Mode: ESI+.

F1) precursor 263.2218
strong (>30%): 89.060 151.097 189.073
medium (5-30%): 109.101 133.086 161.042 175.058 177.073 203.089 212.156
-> Tentatively 2-[2-(2-octoxyethoxy)ethoxy]ethanol, CCCCCCCCOCCOCCOCCO or a related isomer (C14H30O4, [M+H]+). Observed at 9.6 min.
Ranked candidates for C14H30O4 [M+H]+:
2-[2-(2-octoxyethoxy)ethoxy]ethanol, CCCCCCCCOCCOCCOCCO, p=0.14
something else, p=0.86

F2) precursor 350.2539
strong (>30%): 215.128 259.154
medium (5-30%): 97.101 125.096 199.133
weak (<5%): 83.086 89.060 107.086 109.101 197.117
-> Assigned ions: 125.096 C8H13O+, 97.101 C7H13+. Composition C17H36NO6+; not identified further. Some main peaks are unassigned, so the spectrum may be mixed. Observed at 9.5 min.

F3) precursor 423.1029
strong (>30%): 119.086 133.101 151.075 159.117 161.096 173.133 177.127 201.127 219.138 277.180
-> Small ions: 173.133 C13H17+, 159.117 C12H15+, 151.075 C9H11O2+, 119.086 C9H11+. Observed at 9.7 min.

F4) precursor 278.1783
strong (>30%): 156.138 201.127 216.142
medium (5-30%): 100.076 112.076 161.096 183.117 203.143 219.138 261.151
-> Best ion formula, uncertain: C13H28NO3S+. A better scan would help confirm this. Observed at 9.6 min.

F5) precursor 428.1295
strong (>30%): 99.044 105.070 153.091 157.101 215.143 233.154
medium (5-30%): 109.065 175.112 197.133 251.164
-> Small ions: 157.101 C12H13+, 153.091 C9H13O2+, 109.065 C7H9O+, 105.070 C8H9+, 99.044 C5H7O2+. Observed at 9.6 min.

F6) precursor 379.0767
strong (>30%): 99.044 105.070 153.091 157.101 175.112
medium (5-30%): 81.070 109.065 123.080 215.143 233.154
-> Small ions: 157.101 C12H13+, 153.091 C9H13O2+, 109.065 C7H9O+, 105.070 C8H9+, 99.044 C5H7O2+, 81.070 C6H9+. Ranked ion formulas (unconfirmed): C16H20BrN4O2+, score 0.45; C16H15N2O9+, score 0.30; C19H20ClO4S+, score 0.12. Observed at 9.6 min.

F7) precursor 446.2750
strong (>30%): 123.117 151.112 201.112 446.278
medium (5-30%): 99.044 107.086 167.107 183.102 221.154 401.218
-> Neutral losses: C2H7N to 401.218. Ranked ion formulas (unconfirmed): C22H40NO8+, score 0.88. Assuming C22H40NO8+: fragment formulas: 221.154 C14H21O2+, 201.112 C10H17O4+, 151.112 C10H15O+, 123.117 C9H15+. Observed at 9.6 min.

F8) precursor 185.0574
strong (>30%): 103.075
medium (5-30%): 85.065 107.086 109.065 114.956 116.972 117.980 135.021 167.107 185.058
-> Composition C10H10NaO2+; not identified further. Another ion of the same compound would help confirm this. Some main peaks are unassigned, so the spectrum may be mixed. Observed at 9.5 min.

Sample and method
Source given for the study: environmental samples
MS platform: Q Exactive
Study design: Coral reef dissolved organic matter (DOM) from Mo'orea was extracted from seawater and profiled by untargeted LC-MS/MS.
Setting: coral reef, Mo'orea
Material: seawater DOM (PPL extract)
Method: Q Exactive LC-MS/MS, PPL extract
Data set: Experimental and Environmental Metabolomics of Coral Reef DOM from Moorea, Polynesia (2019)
